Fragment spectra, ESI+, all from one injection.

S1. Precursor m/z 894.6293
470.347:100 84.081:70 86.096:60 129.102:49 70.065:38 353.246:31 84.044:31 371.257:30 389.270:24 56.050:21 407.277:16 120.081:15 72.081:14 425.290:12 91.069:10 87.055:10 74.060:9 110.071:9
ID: By mass alone: 129.102 C6H13N2O+, 86.096 C5H12N+, 84.081 C5H10N+, 84.044 C4H6NO+, 70.065 C4H8N+. Often a marker: 86.096 (leucine or isoleucine immonium), 84.081 (lysine or pipecolate immonium), 84.044 (glutamate or glutamine fragment); isomers are possible. Eluted at 5.6 min.

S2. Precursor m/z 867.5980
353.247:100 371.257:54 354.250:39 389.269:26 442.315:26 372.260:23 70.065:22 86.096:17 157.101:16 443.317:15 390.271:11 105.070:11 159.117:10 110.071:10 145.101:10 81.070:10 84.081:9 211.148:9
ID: By mass alone: 159.117 C12H15+, 157.101 C12H13+, 105.070 C8H9+, 86.096 C5H12N+, 70.065 C4H8N+. Often a marker: 86.096 (leucine or isoleucine immonium), 70.065 (proline immonium); isomers are possible. Eluted at 5.1 min.

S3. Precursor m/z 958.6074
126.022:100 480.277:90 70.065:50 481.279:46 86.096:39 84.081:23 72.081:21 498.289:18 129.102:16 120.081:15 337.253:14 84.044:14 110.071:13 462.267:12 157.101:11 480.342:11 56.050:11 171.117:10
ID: By mass alone: 129.102 C6H13N2O+, 86.096 C5H12N+, 84.081 C5H10N+, 72.081 C4H10N+, 70.065 C4H8N+. Often a marker: 86.096 (leucine or isoleucine immonium), 84.081 (lysine or pipecolate immonium), 70.065 (proline immonium); isomers are possible. Eluted at 5.1 min.

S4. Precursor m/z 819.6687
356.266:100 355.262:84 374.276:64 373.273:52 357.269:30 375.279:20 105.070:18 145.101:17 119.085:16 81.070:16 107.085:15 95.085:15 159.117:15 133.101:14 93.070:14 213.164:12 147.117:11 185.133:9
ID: By mass alone: 145.101 C11H13+, 119.085 C9H11+, 107.085 C8H11+, 105.070 C8H9+, 81.070 C6H9+. Eluted at 6.2 min.

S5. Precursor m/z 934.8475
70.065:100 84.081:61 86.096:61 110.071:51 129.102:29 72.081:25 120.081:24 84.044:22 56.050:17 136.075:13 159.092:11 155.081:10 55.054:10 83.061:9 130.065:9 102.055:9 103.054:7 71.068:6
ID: By mass alone: 129.102 C6H13N2O+, 110.071 C5H8N3+, 86.096 C5H12N+, 84.081 C5H10N+, 70.065 C4H8N+. Often a marker: 110.071 (histidine immonium), 86.096 (leucine or isoleucine immonium), 84.081 (lysine or pipecolate immonium); isomers are possible. Eluted at 5.0 min.

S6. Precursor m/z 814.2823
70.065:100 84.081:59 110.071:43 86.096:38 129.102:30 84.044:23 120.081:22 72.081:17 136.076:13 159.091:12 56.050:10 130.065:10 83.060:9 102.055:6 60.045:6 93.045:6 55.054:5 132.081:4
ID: By mass alone: 129.102 C6H13N2O+, 110.071 C5H8N3+, 86.096 C5H12N+, 84.081 C5H10N+, 70.065 C4H8N+. Often a marker: 110.071 (histidine immonium), 86.096 (leucine or isoleucine immonium), 84.081 (lysine or pipecolate immonium); isomers are possible. Eluted at 4.9 min.

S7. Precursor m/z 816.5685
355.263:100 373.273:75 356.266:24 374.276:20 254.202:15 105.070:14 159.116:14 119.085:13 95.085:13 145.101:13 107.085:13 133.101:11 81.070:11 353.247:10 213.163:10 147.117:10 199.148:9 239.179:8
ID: By mass alone: 159.116 C12H15+, 145.101 C11H13+, 119.085 C9H11+, 105.070 C8H9+, 95.085 C7H11+. Eluted at 6.1 min.

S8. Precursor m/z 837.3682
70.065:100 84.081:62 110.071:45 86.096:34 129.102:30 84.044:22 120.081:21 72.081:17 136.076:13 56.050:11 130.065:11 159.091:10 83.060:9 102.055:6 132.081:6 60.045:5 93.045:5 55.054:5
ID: By mass alone: 129.102 C6H13N2O+, 110.071 C5H8N3+, 86.096 C5H12N+, 84.081 C5H10N+, 70.065 C4H8N+. Often a marker: 110.071 (histidine immonium), 86.096 (leucine or isoleucine immonium), 84.081 (lysine or pipecolate immonium); isomers are possible. Eluted at 4.9 min.

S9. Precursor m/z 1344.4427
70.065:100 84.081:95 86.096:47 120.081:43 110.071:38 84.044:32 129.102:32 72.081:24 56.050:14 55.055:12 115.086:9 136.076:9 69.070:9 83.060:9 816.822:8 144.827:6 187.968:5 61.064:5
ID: By mass alone: 120.081 C8H10N+, 110.071 C5H8N3+, 86.096 C5H12N+, 84.081 C5H10N+, 70.065 C4H8N+. Often a marker: 120.081 (phenylalanine immonium), 110.071 (histidine immonium), 86.096 (leucine or isoleucine immonium); isomers are possible. Eluted at 5.0 min.

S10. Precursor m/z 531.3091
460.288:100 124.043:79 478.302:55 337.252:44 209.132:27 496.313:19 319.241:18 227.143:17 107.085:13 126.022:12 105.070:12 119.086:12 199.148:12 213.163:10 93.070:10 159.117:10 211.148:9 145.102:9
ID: Ion C26H47N2O7S+, likely [M+NH4]+ of C26H43NO7S; structure open. Likely class: Steroids and steroid derivatives. Eluted at 5.8 min.

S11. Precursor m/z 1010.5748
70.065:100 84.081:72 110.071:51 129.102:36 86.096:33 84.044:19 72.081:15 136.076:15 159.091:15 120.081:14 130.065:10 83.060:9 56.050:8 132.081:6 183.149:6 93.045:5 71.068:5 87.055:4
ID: By mass alone: 129.102 C6H13N2O+, 110.071 C5H8N3+, 86.096 C5H12N+, 84.081 C5H10N+, 70.065 C4H8N+. Often a marker: 110.071 (histidine immonium), 86.096 (leucine or isoleucine immonium), 84.081 (lysine or pipecolate immonium); isomers are possible. Eluted at 4.9 min.

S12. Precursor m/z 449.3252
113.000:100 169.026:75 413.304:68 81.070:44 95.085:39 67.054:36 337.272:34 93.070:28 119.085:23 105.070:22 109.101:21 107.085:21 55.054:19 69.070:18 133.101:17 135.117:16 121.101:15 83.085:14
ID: Ion formula C27H45O5+; adduct and structure open. Likely class: Steroids and steroid derivatives. Eluted at 7.1 min.

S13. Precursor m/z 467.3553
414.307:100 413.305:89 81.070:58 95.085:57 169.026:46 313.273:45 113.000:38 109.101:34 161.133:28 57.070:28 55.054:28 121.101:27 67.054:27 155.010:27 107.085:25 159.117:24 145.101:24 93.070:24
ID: Ion C27H48NO5+, likely [M+NH4]+ of C27H44O5; structure open. The selected precursor is its M+1 isotope peak. Eluted at 7.1 min.

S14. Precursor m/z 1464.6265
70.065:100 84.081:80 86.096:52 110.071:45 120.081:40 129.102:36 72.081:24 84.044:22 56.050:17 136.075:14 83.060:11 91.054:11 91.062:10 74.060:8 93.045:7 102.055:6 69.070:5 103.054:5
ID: By mass alone: 120.081 C8H10N+, 110.071 C5H8N3+, 86.096 C5H12N+, 84.081 C5H10N+, 70.065 C4H8N+. Often a marker: 120.081 (phenylalanine immonium), 110.071 (histidine immonium), 86.096 (leucine or isoleucine immonium); isomers are possible. Eluted at 4.9 min.

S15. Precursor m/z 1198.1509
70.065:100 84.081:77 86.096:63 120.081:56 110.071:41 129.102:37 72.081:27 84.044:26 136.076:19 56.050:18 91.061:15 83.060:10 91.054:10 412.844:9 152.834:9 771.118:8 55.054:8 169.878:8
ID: By mass alone: 120.081 C8H10N+, 110.071 C5H8N3+, 86.096 C5H12N+, 84.081 C5H10N+, 70.065 C4H8N+. Often a marker: 120.081 (phenylalanine immonium), 110.071 (histidine immonium), 86.096 (leucine or isoleucine immonium); isomers are possible. Eluted at 4.9 min.

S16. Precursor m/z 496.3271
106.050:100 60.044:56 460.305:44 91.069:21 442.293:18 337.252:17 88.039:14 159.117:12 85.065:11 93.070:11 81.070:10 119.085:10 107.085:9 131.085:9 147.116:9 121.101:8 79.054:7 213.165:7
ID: Likely Ser-CA, CC(CCC(=O)NC(CO)C(=O)O)C1CCC2C3C(O)CC4CC(O)CCC4(C)C3CC(O)C12C or a close isomer (C27H45NO7, [M+H]+). Likely class: Steroids and steroid derivatives. Eluted at 5.1 min.

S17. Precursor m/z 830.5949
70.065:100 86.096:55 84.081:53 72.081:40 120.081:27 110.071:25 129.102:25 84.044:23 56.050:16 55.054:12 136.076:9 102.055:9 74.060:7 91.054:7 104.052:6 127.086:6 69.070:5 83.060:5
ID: By mass alone: 120.081 C8H10N+, 86.096 C5H12N+, 84.081 C5H10N+, 72.081 C4H10N+, 70.065 C4H8N+. Often a marker: 120.081 (phenylalanine immonium), 86.096 (leucine or isoleucine immonium), 84.081 (lysine or pipecolate immonium); isomers are possible. Eluted at 5.3 min.

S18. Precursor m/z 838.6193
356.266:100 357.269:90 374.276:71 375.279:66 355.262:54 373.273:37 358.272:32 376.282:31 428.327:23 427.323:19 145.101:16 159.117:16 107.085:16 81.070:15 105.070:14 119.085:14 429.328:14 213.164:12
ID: By mass alone: 159.117 C12H15+, 145.101 C11H13+, 107.085 C8H11+, 105.070 C8H9+, 81.070 C6H9+. Eluted at 6.1 min.

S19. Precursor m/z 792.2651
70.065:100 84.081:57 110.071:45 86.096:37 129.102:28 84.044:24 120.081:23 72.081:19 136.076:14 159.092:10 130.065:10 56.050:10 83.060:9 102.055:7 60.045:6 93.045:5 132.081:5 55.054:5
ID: By mass alone: 129.102 C6H13N2O+, 110.071 C5H8N3+, 86.096 C5H12N+, 84.081 C5H10N+, 70.065 C4H8N+. Often a marker: 110.071 (histidine immonium), 86.096 (leucine or isoleucine immonium), 84.081 (lysine or pipecolate immonium); isomers are possible. Eluted at 4.9 min.

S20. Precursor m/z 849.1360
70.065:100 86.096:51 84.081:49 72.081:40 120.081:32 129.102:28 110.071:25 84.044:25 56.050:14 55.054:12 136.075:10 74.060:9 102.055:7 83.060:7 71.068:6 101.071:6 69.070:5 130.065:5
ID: By mass alone: 120.081 C8H10N+, 86.096 C5H12N+, 84.081 C5H10N+, 72.081 C4H10N+, 70.065 C4H8N+. Often a marker: 120.081 (phenylalanine immonium), 86.096 (leucine or isoleucine immonium), 84.081 (lysine or pipecolate immonium); isomers are possible. Eluted at 5.2 min.

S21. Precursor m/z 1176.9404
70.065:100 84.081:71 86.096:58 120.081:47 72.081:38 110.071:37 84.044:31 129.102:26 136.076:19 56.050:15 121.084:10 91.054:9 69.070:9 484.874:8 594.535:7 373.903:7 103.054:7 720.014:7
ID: By mass alone: 120.081 C8H10N+, 86.096 C5H12N+, 84.081 C5H10N+, 72.081 C4H10N+, 70.065 C4H8N+. Often a marker: 120.081 (phenylalanine immonium), 86.096 (leucine or isoleucine immonium), 84.081 (lysine or pipecolate immonium); isomers are possible. Eluted at 4.9 min.

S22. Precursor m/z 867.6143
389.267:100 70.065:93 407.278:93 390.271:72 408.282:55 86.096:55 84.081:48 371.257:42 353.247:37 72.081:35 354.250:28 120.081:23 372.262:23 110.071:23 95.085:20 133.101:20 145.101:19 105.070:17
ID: By mass alone: 120.081 C8H10N+, 86.096 C5H12N+, 84.081 C5H10N+, 72.081 C4H10N+, 70.065 C4H8N+. Often a marker: 120.081 (phenylalanine immonium), 86.096 (leucine or isoleucine immonium), 84.081 (lysine or pipecolate immonium); isomers are possible. Eluted at 5.2 min.

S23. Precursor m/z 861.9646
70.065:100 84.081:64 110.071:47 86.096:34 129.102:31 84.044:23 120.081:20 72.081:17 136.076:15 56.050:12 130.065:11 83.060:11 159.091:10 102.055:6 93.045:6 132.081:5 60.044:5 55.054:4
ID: By mass alone: 129.102 C6H13N2O+, 110.071 C5H8N3+, 86.096 C5H12N+, 84.081 C5H10N+, 70.065 C4H8N+. Often a marker: 110.071 (histidine immonium), 86.096 (leucine or isoleucine immonium), 84.081 (lysine or pipecolate immonium); isomers are possible. Eluted at 4.9 min.

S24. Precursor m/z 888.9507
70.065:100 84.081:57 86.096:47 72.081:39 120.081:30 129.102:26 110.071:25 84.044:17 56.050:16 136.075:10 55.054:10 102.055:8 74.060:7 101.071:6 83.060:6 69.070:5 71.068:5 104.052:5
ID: By mass alone: 120.081 C8H10N+, 86.096 C5H12N+, 84.081 C5H10N+, 72.081 C4H10N+, 70.065 C4H8N+. Often a marker: 120.081 (phenylalanine immonium), 86.096 (leucine or isoleucine immonium), 84.081 (lysine or pipecolate immonium); isomers are possible. Eluted at 5.2 min.

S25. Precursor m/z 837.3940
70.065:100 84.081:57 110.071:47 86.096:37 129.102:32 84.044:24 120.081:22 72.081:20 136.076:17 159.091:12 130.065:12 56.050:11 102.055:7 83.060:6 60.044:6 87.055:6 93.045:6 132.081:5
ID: By mass alone: 129.102 C6H13N2O+, 110.071 C5H8N3+, 86.096 C5H12N+, 84.081 C5H10N+, 70.065 C4H8N+. Often a marker: 110.071 (histidine immonium), 86.096 (leucine or isoleucine immonium), 84.081 (lysine or pipecolate immonium); isomers are possible. Eluted at 5.0 min.

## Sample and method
Sample origin: Mus musculus
Acquired on: Q Exactive
Study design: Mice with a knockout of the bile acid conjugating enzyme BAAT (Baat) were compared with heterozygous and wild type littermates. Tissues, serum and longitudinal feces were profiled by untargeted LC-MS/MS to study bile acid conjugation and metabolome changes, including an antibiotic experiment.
Material: gallbladder
Genotype: Baat knockout
Extract: 70% methanol
Dataset: BAAT knockout mouse metabolome
Keywords: Mouse, bile acid, BAAT
